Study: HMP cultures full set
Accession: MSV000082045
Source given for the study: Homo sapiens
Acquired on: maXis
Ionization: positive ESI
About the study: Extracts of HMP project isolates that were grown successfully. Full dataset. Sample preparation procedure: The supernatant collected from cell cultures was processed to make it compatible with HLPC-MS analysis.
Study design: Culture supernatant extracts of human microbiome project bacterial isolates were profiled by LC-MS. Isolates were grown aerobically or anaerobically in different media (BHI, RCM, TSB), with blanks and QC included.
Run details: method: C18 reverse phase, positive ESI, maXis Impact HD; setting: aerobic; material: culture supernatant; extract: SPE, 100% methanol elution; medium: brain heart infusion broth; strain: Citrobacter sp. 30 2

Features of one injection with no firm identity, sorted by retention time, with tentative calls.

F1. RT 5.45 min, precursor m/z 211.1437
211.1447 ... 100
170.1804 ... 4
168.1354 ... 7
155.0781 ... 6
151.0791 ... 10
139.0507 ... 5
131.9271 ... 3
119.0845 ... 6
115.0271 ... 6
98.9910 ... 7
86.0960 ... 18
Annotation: Ion C11H19N2O2+, likely [M+H]+ of C11H18N2O2; structure open.

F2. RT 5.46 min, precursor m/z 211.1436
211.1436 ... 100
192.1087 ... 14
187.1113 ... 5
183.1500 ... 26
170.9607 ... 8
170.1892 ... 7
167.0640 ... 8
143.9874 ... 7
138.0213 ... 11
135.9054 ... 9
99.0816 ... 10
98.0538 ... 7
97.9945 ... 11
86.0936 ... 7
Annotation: Ion C11H19N2O2+, likely [M+H]+ of C11H18N2O2; structure open.

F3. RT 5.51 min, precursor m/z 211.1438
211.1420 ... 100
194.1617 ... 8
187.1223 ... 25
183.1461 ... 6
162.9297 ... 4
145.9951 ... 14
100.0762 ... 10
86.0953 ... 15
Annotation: Ion C11H19N2O2+, likely [M+H]+ of C11H18N2O2; structure open.

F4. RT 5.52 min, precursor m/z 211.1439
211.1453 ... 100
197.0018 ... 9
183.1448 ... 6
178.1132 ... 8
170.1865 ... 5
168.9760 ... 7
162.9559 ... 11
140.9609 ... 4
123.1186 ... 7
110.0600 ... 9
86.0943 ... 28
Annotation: Ion C11H19N2O2+, likely [M+H]+ of C11H18N2O2; structure open.

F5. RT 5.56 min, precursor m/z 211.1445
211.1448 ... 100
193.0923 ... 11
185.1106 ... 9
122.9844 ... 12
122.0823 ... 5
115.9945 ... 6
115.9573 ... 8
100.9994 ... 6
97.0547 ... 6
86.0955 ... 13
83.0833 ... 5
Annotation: The ion is C11H19N2O2+. A better scan would help confirm this.

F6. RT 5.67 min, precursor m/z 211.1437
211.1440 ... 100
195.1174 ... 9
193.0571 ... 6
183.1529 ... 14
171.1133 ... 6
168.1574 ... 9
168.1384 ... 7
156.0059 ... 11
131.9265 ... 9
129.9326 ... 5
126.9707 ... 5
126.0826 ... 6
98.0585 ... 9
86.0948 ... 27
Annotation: Ion C11H19N2O2+, likely [M+H]+ of C11H18N2O2; structure open.

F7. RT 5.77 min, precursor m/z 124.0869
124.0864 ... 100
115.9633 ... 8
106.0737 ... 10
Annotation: Best ion formula, uncertain: C6H10N3+. A better scan would help confirm this.

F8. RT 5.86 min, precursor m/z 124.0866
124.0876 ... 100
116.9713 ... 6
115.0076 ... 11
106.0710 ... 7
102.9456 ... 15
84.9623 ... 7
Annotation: Best ion formula, uncertain: C6H10N3+.

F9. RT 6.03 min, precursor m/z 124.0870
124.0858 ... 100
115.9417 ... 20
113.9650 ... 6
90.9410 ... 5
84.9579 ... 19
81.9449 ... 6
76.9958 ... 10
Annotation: Ion C6H10N3+, likely [M+H]+ of C6H9N3; structure open.

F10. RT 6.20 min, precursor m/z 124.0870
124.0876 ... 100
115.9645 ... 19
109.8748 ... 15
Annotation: The ion is C6H10N3+. A better scan would help confirm this.

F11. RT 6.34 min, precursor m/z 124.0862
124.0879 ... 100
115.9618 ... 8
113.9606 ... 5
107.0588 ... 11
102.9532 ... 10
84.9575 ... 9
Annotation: Best ion formula, uncertain: C6H10N3+.

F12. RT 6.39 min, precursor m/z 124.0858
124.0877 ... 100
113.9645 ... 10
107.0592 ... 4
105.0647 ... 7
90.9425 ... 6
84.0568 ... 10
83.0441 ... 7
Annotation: The ion is C6H10N3+. A better scan would help confirm this.

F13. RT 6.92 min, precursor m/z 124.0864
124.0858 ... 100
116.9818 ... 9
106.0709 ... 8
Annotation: Best ion formula, uncertain: C6H10N3+. A better scan would help confirm this.

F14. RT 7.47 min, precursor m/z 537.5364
537.5332 ... 23 "C34H69N2O2+ precursor"
300.3045 ... 6
299.3085 ... 41
283.2814 ... 18
282.2792 ... 100 "C18H36NO+"
281.3289 ... 6
281.2966 ... 38
Annotation: Tentatively N-[2-(hexadecanoylamino)ethyl]hexadecanamide, CCCCCCCCCCCCCCCC(=O)NCCNC(=O)CCCCCCCCCCCCCCC or a related isomer (C34H68N2O2, [M+H]+). Likely class: Fatty Acyls. A better scan would help confirm this. Confidence 0.63.
Structure candidates for C34H68N2O2 [M+H]+, most likely first: N-[2-(hexadecanoylamino)ethyl]hexadecanamide, CCCCCCCCCCCCCCCC(=O)NCCNC(=O)CCCCCCCCCCCCCCC 0.63 | none of these 0.37

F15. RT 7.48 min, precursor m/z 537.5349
537.5350 ... 20 "C34H69N2O2+ precursor"
310.3432 ... 3
300.3079 ... 11
299.3057 ... 46 "C18H39N2O+"
283.2841 ... 20
282.2790 ... 100 "C18H36NO+"
282.2184 ... 3
281.2935 ... 31 "C18H37N2+"
254.2440 ... 3
Annotation: Tentatively N-[2-(hexadecanoylamino)ethyl]hexadecanamide, CCCCCCCCCCCCCCCC(=O)NCCNC(=O)CCCCCCCCCCCCCCC or a related isomer (C34H68N2O2, [M+H]+). Likely class: Fatty Acyls. Confidence 0.67.
Structure candidates for C34H68N2O2 [M+H]+, most likely first: N-[2-(hexadecanoylamino)ethyl]hexadecanamide, CCCCCCCCCCCCCCCC(=O)NCCNC(=O)CCCCCCCCCCCCCCC 0.67 | none of these 0.33

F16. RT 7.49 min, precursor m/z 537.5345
537.5316 ... 20 "C34H69N2O2+ precursor"
300.3152 ... 7
299.3073 ... 34
283.2806 ... 16
282.2805 ... 100 "C18H36NO+"
281.2942 ... 21 "C18H37N2+"
Annotation: Tentatively N-[2-(hexadecanoylamino)ethyl]hexadecanamide, CCCCCCCCCCCCCCCC(=O)NCCNC(=O)CCCCCCCCCCCCCCC or a related isomer (C34H68N2O2, [M+H]+). Likely class: Fatty Acyls. A better scan would help confirm this. Confidence 0.63.
Structure candidates for C34H68N2O2 [M+H]+, most likely first: N-[2-(hexadecanoylamino)ethyl]hexadecanamide, CCCCCCCCCCCCCCCC(=O)NCCNC(=O)CCCCCCCCCCCCCCC 0.63 | none of these 0.37

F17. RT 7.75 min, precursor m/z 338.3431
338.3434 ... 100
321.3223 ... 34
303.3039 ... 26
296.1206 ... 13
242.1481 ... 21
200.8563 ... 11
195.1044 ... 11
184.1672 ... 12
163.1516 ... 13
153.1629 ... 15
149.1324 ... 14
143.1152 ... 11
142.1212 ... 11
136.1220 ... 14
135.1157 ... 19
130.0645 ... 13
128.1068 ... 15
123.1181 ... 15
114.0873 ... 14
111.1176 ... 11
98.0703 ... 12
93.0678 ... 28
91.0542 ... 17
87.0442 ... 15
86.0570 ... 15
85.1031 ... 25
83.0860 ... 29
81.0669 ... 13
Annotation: Best ion formula, uncertain: C22H44NO+.

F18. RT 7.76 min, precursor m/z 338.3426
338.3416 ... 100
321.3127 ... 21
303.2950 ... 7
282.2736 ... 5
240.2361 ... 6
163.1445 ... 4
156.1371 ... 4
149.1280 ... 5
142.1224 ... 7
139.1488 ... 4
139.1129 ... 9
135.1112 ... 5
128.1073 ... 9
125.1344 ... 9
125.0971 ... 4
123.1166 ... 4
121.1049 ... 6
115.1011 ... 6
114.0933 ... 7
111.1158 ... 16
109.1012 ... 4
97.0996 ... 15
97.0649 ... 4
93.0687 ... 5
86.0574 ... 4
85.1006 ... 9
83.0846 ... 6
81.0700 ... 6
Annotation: Tentatively the lipid FA 22:1 amide (C22H43NO, [M+H]+).

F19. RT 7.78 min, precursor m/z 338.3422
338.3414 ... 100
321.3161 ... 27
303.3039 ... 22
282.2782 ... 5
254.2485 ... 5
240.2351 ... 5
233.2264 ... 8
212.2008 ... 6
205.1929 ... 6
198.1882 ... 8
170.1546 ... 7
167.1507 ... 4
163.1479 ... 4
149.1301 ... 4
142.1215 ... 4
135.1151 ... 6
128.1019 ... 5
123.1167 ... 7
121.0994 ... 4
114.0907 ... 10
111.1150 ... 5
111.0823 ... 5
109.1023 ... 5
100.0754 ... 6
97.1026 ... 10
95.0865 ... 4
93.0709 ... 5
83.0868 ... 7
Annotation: The ion is C22H44NO+. A better scan would help confirm this.
